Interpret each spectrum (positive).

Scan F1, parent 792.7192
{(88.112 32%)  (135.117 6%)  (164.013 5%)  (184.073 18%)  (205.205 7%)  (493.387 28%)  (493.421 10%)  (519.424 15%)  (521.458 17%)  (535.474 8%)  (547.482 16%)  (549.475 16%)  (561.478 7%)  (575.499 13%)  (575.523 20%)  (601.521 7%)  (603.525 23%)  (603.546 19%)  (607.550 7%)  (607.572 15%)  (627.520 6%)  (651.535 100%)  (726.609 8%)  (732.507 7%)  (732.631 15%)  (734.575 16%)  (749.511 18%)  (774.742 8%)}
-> Small ions: 135.117 C10H15+, 88.112 C5H14N+. Retention time: 9.0 min.

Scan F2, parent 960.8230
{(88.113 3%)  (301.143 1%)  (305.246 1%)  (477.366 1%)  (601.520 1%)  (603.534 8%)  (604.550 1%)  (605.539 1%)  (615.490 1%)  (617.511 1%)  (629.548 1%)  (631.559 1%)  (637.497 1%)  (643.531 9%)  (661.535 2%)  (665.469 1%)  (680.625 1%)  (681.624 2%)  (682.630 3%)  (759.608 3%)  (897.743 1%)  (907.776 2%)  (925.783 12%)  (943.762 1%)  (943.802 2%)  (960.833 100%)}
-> Ion formula probably C59H110NO8+. Estimated probability 0.53. Retention time: 9.2 min.
Peak formulas, by exact mass: m/z 960.833 precursor | m/z 925.783 C59H105O7+ (H2O + NH3 lost) | m/z 907.776 C59H103O6+ (2 H2O + NH3 lost) | m/z 682.630 C46H82O3+• | m/z 643.531 C41H71O5+ | m/z 629.548 C41H73O4+ | m/z 617.511 C39H69O5+ | m/z 604.550 C35H74NO6+ | m/z 603.534 C39H71O4+ | m/z 601.520 C39H69O4+ | m/z 305.246 C20H33O2+ | m/z 301.143 C18H21O4+

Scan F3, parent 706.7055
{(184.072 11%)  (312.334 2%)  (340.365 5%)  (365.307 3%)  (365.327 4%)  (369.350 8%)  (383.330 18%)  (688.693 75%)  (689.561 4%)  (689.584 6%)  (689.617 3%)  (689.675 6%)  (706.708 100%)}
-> Probably Cer 46:1;O2, C46H91NO3, as [M+H]+. Estimated probability 0.90. Retention time: 9.4 min.
Peak formulas, by exact mass: m/z 706.708 precursor | m/z 688.693 C46H90NO2+ (H2O lost) | m/z 369.350 C27H45+

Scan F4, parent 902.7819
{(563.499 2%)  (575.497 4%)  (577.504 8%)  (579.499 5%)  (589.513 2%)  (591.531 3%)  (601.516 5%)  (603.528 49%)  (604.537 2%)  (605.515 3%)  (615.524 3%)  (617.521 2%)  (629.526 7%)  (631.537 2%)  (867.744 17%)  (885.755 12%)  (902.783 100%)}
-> Ion formula probably C56H104NO7+. Estimated probability 0.86. Retention time: 9.5 min.
Peak formulas, by exact mass: m/z 902.783 precursor | m/z 885.755 C56H101O7+ (NH3 lost) | m/z 867.744 C56H99O6+ (H2O + NH3 lost) | m/z 605.515 C38H69O5+ | m/z 601.516 C39H69O4+ | m/z 591.531 C38H71O4+ | m/z 579.499 C36H67O5+ | m/z 577.504 C33H69O7+

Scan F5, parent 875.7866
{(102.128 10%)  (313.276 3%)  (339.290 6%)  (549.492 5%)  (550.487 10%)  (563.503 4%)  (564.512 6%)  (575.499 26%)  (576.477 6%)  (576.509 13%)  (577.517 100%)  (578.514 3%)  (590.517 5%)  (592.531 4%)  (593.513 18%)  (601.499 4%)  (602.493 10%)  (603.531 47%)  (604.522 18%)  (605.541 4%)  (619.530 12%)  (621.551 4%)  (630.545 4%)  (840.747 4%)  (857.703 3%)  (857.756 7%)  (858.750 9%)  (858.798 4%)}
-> Ion formula probably C55H104NO6+. Retention time: 9.6 min.

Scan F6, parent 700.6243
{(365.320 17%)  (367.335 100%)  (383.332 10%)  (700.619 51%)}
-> Tentative formulas, best first: C45H82NO4+, score 0.82. Assuming C45H82NO4+: fragments: 383.332 C27H43O+, 367.335 C27H43+, 365.320 C27H41+. Retention time: 9.7 min.

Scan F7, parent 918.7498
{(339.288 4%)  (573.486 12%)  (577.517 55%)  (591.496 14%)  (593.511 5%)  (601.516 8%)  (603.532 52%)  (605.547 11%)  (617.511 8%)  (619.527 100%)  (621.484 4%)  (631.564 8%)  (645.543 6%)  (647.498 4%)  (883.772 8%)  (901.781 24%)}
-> Ion C59H100NO6+, likely [M+NH4]+ of C59H96O6; structure open. Likely class: Glycerolipids. Estimated probability 0.87. Retention time: 9.8 min.
Peak formulas, by exact mass: m/z 645.543 C41H73O5+ | m/z 631.564 C41H75O4+ | m/z 619.527 C39H71O5+ | m/z 617.511 C39H69O5+ | m/z 605.547 C39H73O4+ | m/z 603.532 C39H71O4+ | m/z 601.516 C39H69O4+ | m/z 593.511 C37H69O5+ | m/z 591.496 C37H67O5+ | m/z 577.517 C37H69O4+ | m/z 573.486 C37H65O4+

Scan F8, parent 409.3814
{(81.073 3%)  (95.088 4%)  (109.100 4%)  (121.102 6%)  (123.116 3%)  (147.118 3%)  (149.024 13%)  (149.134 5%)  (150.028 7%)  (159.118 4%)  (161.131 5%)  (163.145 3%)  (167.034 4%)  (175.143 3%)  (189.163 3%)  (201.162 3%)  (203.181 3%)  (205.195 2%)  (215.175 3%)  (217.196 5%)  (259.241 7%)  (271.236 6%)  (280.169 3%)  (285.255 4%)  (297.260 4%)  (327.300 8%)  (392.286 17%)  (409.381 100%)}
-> Ion formula probably C30H49+. This spectrum alone may not be enough to confirm it. Retention time: 9.9 min.

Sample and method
Organism: Homo sapiens
Dose: 200 µM oleate for 24 h
Strain: HuH-7_Lok
Genotype: vector control
Material: HuH-7_Lok liver cell line cells
Treatment: BSA-oleate
Medium: delipidated serum DMEM
Dataset: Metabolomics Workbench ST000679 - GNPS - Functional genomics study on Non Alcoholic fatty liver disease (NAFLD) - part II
